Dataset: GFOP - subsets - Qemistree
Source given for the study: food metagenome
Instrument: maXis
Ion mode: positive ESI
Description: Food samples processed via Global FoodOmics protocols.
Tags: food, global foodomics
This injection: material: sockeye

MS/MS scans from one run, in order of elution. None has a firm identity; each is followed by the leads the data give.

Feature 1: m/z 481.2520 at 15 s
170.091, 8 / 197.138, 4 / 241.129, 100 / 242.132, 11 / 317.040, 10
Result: Likely Anserine, Cn1cncc1CC(NC(=O)CCN)C(=O)O (C10H16N4O3, [2M+H]+). This ion alone may not settle the call. Confidence 0.82.
Fragment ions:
241.129 C10H17N4O3+

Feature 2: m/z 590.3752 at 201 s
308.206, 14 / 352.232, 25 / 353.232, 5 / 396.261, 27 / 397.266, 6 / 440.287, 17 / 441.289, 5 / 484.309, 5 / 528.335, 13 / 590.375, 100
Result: Ion formula probably C26H56NO13+. Confidence 0.59.
Chance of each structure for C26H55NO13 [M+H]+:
0.15 OCCOCCOCCOCCOCCOCCNCCOCCOCCOCCOCCOCCOCCO
0.09 OCCOCCOCCOCCOCCN(CCOCCOCCOCCO)CCOCCOCCOCCO (in silico)
0.76 other
Fragment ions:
308.206 C14H30NO6+
352.232 C16H34NO7+
396.261 C18H38NO8+
440.287 C20H42NO9+
590.375 C26H56NO13+ (precursor)

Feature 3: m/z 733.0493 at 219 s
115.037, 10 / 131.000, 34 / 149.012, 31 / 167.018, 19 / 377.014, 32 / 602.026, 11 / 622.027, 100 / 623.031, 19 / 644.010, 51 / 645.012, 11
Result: Formula candidates: C17H27N4O24P2+ 0.09. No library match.

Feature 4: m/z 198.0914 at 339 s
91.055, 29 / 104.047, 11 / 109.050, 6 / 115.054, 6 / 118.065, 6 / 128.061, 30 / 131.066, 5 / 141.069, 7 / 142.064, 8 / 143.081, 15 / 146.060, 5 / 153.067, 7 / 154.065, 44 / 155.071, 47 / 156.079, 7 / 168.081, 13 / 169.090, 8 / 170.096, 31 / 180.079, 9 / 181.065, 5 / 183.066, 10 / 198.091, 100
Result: Ion formula probably C13H12NO+. The call may need more than this one scan.

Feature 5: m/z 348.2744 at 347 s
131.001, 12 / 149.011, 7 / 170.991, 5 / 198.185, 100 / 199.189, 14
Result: Ion formula probably C18H38NO5+. Confidence 0.55.
Fragment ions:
198.185 C12H24NO+

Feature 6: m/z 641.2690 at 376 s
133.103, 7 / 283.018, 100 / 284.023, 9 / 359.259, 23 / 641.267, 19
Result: Ion formula probably C29H47NaO12P+.

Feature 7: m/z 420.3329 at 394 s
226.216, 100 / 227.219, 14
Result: [M+H]+ of C22H45NO6; probably CCCCCCCCCCCC(=O)NCCOCCOCCOCCOCCO or a near isomer. Confidence 0.72.
Chance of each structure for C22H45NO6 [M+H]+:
0.72 CCCCCCCCCCCC(=O)NCCOCCOCCOCCOCCO
0.28 other
Fragment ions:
226.216 C14H28NO+

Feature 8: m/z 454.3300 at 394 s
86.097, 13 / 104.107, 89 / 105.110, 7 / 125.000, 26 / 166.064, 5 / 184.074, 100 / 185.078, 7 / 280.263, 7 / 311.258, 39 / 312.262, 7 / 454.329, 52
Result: Likely the lipid LPC O-14:0 (C22H48NO6P, [M+H]+). Confidence 0.79.
Fragment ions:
86.097 C5H12N+
104.107 C5H14NO+
125.000 C2H6O4P+
166.064 C5H13NO3P+
184.074 C5H15NO4P+
311.258 C19H35O3+
454.329 C22H49NO6P+ (precursor)

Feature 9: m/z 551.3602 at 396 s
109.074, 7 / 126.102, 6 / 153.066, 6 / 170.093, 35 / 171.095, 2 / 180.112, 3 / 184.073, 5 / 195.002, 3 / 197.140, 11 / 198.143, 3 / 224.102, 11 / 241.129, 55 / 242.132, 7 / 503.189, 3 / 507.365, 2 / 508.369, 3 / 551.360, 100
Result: Fragments with one fitting formula: 170.093 C7H12N3O2+, 153.066 C7H9N2O2+. No confident formula. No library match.

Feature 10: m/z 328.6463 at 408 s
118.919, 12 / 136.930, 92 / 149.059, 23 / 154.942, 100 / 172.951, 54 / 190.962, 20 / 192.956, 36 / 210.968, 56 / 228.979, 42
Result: Reads as inorganic or metal-containing ion. Confidence 0.65.

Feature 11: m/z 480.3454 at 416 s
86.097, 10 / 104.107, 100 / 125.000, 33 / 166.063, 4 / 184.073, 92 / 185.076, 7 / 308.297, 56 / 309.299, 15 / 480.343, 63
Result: Ion C24H51NO6P+, likely [M+H]+ of C24H50NO6P; structure open. Confidence 0.91.
Fragment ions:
86.097 C5H12N+
104.107 C5H14NO+
125.000 C2H6O4P+
166.063 C5H13NO3P+
184.073 C5H15NO4P+
480.343 C24H51NO6P+ (precursor)

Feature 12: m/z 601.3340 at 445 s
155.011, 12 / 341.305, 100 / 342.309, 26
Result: Likely the lipid LPI 18:0 (C27H53O12P, [M+H]+). Confidence 0.78.
Fragment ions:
155.011 C3H8O5P+
341.305 C21H41O3+

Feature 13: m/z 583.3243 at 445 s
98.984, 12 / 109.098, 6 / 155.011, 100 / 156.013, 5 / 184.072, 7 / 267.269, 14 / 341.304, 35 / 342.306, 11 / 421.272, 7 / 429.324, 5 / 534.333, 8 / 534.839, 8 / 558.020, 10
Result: Likely the lipid LPI 18:0 (C27H53O12P, [M+H-H2O]+). Confidence 0.75.
Fragment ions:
98.984 H4O4P+
155.011 C3H8O5P+
267.269 C18H35O+
421.272 C21H42O6P+

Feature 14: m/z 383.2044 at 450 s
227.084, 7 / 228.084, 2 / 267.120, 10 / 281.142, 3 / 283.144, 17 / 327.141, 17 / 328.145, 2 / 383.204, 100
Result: [M+Na]+ of C18H32O7; best candidate, uncertain: Tributyl citrate, CCCCOC(=O)CC(O)(CC(=O)OCCCC)C(=O)OCCCC.

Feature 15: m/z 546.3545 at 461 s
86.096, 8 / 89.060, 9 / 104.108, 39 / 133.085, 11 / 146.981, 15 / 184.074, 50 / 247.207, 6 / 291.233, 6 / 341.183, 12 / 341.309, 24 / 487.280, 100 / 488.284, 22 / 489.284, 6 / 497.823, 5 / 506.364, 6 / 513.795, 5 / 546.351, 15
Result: A weak lead: LPC 18:0, C26H54NO7P, [M+Na]+. Confidence 0.52.
Fragment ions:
86.096 C5H12N+
104.108 C5H14NO+
146.981 C2H5NaO4P+
341.309 C24H39N+•
487.280 C23H45NaO7P+
546.351 C26H54NNaO7P+ (precursor)

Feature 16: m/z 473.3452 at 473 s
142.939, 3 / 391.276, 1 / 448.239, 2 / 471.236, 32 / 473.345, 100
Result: Ion formula C24H50NaO7+; adduct and structure open. This ion alone may not settle the call.

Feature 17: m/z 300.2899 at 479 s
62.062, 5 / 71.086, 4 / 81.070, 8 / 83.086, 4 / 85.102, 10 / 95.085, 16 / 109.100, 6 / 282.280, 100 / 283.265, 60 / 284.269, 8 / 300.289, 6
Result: [M+H]+ of C18H37NO2; probably Palmitoylethanolamide, CCCCCCCCCCCCCCCC(=O)NCCO or a near isomer. Class: Organonitrogen compounds. Confidence 0.74.
Chance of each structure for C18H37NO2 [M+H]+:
0.74 Palmitoylethanolamide, CCCCCCCCCCCCCCCC(=O)NCCO
0.04 2-aminoethyl hexadecanoate, CCCCCCCCCCCCCCCC(=O)OCCN
0.22 other
Fragment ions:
71.086 C5H11+
81.070 C6H9+
83.086 C6H11+
85.102 C6H13+
95.085 C7H11+
282.280 C18H36NO+
300.289 C18H38NO2+ (precursor)

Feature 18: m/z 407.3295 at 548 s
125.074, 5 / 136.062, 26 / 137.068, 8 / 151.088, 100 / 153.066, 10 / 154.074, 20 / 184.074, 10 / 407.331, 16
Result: Fragments with one fitting formula: 153.066 C7H9N2O2+, 136.062 C5H6N5+. Possible markers: 136.062 (protonated adenine). No confident formula. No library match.

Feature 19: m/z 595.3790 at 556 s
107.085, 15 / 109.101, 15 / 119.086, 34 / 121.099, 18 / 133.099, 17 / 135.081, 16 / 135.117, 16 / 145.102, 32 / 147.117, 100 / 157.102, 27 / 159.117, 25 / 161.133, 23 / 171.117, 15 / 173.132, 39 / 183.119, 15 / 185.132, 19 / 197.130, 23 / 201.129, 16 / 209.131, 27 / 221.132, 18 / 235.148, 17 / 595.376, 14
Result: Ion formula probably C40H51O4+. Confidence 0.86.
Fragment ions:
107.085 C8H11+
109.101 C8H13+
119.086 C9H11+
135.081 C9H11O+
135.117 C10H15+
145.102 C11H13+
147.117 C11H15+
157.102 C12H13+
159.117 C12H15+
161.133 C12H17+
171.117 C13H15+
173.132 C13H17+
185.132 C14H17+
221.132 C17H17+
235.148 C18H19+
595.376 C40H51O4+ (precursor)

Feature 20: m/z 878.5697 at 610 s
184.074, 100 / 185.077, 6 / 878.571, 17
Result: Likely the lipid PC 44:12 (C52H80NO8P, [M+H]+). Confidence 0.83.
Fragment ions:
184.074 C5H15NO4P+
878.571 C52H81NO8P+ (precursor)

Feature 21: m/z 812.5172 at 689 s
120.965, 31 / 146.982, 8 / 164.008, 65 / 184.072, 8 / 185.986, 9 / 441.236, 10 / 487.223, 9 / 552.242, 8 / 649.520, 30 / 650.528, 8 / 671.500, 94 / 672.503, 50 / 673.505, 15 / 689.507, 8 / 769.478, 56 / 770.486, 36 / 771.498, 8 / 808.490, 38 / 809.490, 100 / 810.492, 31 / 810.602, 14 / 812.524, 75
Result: Ion formula C45H76NNaO8P+; adduct and structure open.

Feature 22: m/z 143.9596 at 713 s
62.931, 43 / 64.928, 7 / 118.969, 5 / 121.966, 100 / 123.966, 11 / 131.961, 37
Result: Reads as inorganic or metal-containing ion. Confidence 0.80.
